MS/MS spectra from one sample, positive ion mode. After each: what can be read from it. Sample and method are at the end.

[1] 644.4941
53.0028 10 C3HO+
55.0549 8 C4H7+
57.0707 100 C4H9+
69.0704 5 C5H9+
71.0864 37 C5H11+
73.0653 7 C4H9O+
85.1015 9 C6H13+
87.0440 7 C4H7O2+
89.0604 86 C4H9O2+
133.0858 10 C6H13O3+
178.7816 4
188.8906 5
229.0380 4
379.1343 4
499.2005 5
594.5153 5
[M+NH4]+ of C32H66O11; a weak lead is CCCCCCCCCCCCOCCOCCOCCOCCOCCOCCOCCOCCOCCOCCO or something close to it. Class: Organooxygen compounds. Elutes at 26.7 min.
Candidates for C32H66O11 [M+NH4]+, with the chance of each: CCCCCCCCCCCCOCCOCCOCCOCCOCCOCCOCCOCCOCCOCCO: 51%; other: 49%

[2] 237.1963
70.0659 100 C4H8N+
71.0692 8
79.0549 5 C6H7+
91.0548 6 C7H7+
93.0705 7 C7H9+
98.0970 4 C6H12N+
105.0703 8 C8H9+
108.0815 4 C7H10N+
119.0859 12 C9H11+
121.1016 12 C9H13+
136.1124 4 C9H14N+
138.1280 6 C9H16N+ (loss of C5H9NO)
161.1326 6 C12H17+ (loss of C2H8N2O)
178.1592 17 C12H20N+ (loss of C2H5NO)
237.1964 28 C14H25N2O+ precursor
Likely formula C14H24N2O ([M+H]+, ion C14H25N2O+). Elutes at 26.8 min.

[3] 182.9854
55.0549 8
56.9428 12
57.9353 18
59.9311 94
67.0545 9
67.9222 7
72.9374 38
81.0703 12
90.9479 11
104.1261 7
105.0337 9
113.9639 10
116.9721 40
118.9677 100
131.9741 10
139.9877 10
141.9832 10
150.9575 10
Reads as inorganic or metal-containing ion. Elutes at 26.7 min.

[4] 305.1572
58.0656 19
91.0550 100 C7H7+
212.2388 13
305.1572 85 C12H26NaO7+ precursor
Likely Hexaethylene glycol, OCCOCCOCCOCCOCCOCCO (C12H26O7, [M+Na]+). Class: Organooxygen compounds. Another ion of the same compound would help confirm this. Elutes at 26.5 min.

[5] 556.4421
53.0027 10 C3HO+
55.0548 10 C4H7+
57.0707 91 C4H9+
69.0702 4 C5H9+
71.0863 46 C5H11+
73.0652 9 C4H9O+
85.1020 20 C6H13+
87.0445 5 C4H7O2+
89.0603 100 C4H9O2+
107.0702 6 C4H11O3+
133.0863 16 C6H13O3+
Likely Octaethylene glycol monododecyl ether, CCCCCCCCCCCCOCCOCCOCCOCCOCCOCCOCCOCCO or a close isomer (C28H58O9, [M+NH4]+). Class: Organooxygen compounds. Elutes at 26.8 min.
Candidates for C28H58O9 [M+NH4]+, with the chance of each: Octaethylene glycol monododecyl ether, CCCCCCCCCCCCOCCOCCOCCOCCOCCOCCOCCOCCO: 73%; other: 27%

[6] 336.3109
53.0031 13 C3HO+
55.0551 7 C4H7+
57.0708 100 C4H9+
58.0741 7
71.0864 43 C5H11+
72.0892 4
85.1019 17 C6H13+
89.0604 86
90.0635 6
107.0706 6 C4H11O3+
133.0862 4
Likely Triethylene Glycol Monododecyl Ether, CCCCCCCCCCCCOCCOCCOCCO or a close isomer (C18H38O4, [M+NH4]+). Class: Organooxygen compounds. Elutes at 26.9 min.
Candidates for C18H38O4 [M+NH4]+, with the chance of each: Triethylene Glycol Monododecyl Ether, CCCCCCCCCCCCOCCOCCOCCO: 75%; other: 25%

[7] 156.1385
55.0550 9 C4H7+
58.0660 100 C3H8N+ (loss of C6H10O)
60.0449 10 C2H6NO+ (loss of C7H12)
98.0969 9 C6H12N+ (loss of C3H6O)
Likely formula C9H17NO ([M+H]+, ion C9H18NO+). Elutes at 26.7 min.
Candidates for C9H17NO [M+H]+, with the chance of each: Triacetonamine, CC1(C)CC(=O)CC(C)(C)N1: 41%; other: 59%

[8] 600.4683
53.0027 14 C3HO+
55.0547 16 C4H7+
57.0707 98 C4H9+
71.0863 38 C5H11+
73.0652 5 C4H9O+
85.1019 19 C6H13+
87.0445 5 C4H7O2+
89.0604 100 C4H9O2+
107.0707 6 C4H11O3+
133.0860 13 C6H13O3+
Likely Polidocanol, CCCCCCCCCCCCOCCOCCOCCOCCOCCOCCOCCOCCOCCO or a close isomer (C30H62O10, [M+NH4]+). Class: Organooxygen compounds. Elutes at 26.8 min.
Candidates for C30H62O10 [M+NH4]+, with the chance of each: Polidocanol, CCCCCCCCCCCCOCCOCCOCCOCCOCCOCCOCCOCCOCCO: 88%; other: 12%

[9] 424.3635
53.0031 12 C3HO+
55.0551 9 C4H7+
57.0708 100 C4H9+
58.0741 8
69.0707 6 C5H9+
71.0863 43 C5H11+
73.0655 6 C4H9O+
85.1019 20 C6H13+
89.0604 97
90.0637 7
107.0708 7 C4H11O3+
130.0867 4
133.0863 13
[M+NH4]+ of C22H46O6; a weak lead is Laureth-5, CCCCCCCCCCCCOCCOCCOCCOCCOCCO or something close to it. Class: Organooxygen compounds. Elutes at 26.9 min.
Candidates for C22H46O6 [M+NH4]+, with the chance of each: Laureth-5, CCCCCCCCCCCCOCCOCCOCCOCCOCCO: 56%; CCCCCCCCC(C)CCOCCOCCOCCOCCOCCO: 5%; CCCCCCC(C)CCCCOCCOCCOCCOCCOCCO: 4%; CCCCCC(C)CCCCCOCCOCCOCCOCCOCCO: 4%; other: 31%

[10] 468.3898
53.0027 14 C3HO+
55.0551 11 C4H7+
57.0708 98 C4H9+
58.0741 8
69.0702 5 C5H9+
71.0863 40 C5H11+
73.0651 6 C4H9O+
85.1019 17 C6H13+
89.0604 100
90.0633 4
107.0707 8 C4H11O3+
130.0866 5
133.0861 13
[M+NH4]+ of C24H50O7; a weak lead is Hexaethylene glycol monododecyl ether, CCCCCCCCCCCCOCCOCCOCCOCCOCCOCCO or something close to it. Class: Organooxygen compounds. Elutes at 26.8 min.
Candidates for C24H50O7 [M+NH4]+, with the chance of each: Hexaethylene glycol monododecyl ether, CCCCCCCCCCCCOCCOCCOCCOCCOCCOCCO: 57%; other: 43%

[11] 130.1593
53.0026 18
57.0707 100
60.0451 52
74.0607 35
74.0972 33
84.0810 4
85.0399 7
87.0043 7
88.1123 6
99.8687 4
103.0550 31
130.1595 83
The ion is C8H20N+. Elutes at 26.8 min.

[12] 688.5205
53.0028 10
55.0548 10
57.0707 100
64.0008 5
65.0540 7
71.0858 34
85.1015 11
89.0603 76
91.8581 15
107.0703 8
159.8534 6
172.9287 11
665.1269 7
Small ions: 107.0703 C4H11O3+, 89.0603 C4H9O2+, 85.1015 C6H13+, 71.0858 C5H11+, 55.0548 C4H7+. Elutes at 26.7 min.

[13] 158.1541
57.0707 16 C4H9+
58.0660 100 C3H8N+
81.0705 10 C6H9+ (loss of C3H11NO)
85.0655 16 C5H9O+ (loss of C4H11N)
102.0915 8 C5H12NO+ (loss of C4H8)
123.1172 6 C9H15+ (loss of H2O + NH3)
158.1541 59 C9H20NO+ precursor
Likely 2,2,6,6-Tetramethyl-4-piperidinol, CC1(C)CC(O)CC(C)(C)N1 (C9H19NO, [M+H]+). Elutes at 26.7 min.
Candidates for C9H19NO [M+H]+, with the chance of each: 2,2,6,6-Tetramethyl-4-piperidinol, CC1(C)CC(O)CC(C)(C)N1: 75%; other: 25%

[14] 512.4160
53.0031 14 C3HO+
55.0551 8 C4H7+
57.0707 94 C4H9+
58.0736 5
69.0703 5 C5H9+
71.0863 43 C5H11+
73.0656 8 C4H9O+
85.1019 21 C6H13+
87.0442 5 C4H7O2+
89.0604 100 C4H9O2+
90.0639 7
107.0711 8 C4H11O3+
130.0865 5
133.0865 14 C6H13O3+
[M+NH4]+ of C26H54O8; a weak lead is Dodecylheptaglycol, CCCCCCCCCCCCOCCOCCOCCOCCOCCOCCOCCO or something close to it. Class: Organooxygen compounds. Elutes at 26.8 min.
Candidates for C26H54O8 [M+NH4]+, with the chance of each: Dodecylheptaglycol, CCCCCCCCCCCCOCCOCCOCCOCCOCCOCCOCCO: 52%; other: 48%

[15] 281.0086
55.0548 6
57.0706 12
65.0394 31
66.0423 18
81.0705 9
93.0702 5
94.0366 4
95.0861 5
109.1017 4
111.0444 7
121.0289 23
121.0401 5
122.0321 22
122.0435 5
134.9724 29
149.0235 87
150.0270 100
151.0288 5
Small ions: 55.0548 C4H7+. Elutes at 26.6 min.

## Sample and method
MS platform: Thermo-Fisher Q-Orbitrap MS/MS
Preparation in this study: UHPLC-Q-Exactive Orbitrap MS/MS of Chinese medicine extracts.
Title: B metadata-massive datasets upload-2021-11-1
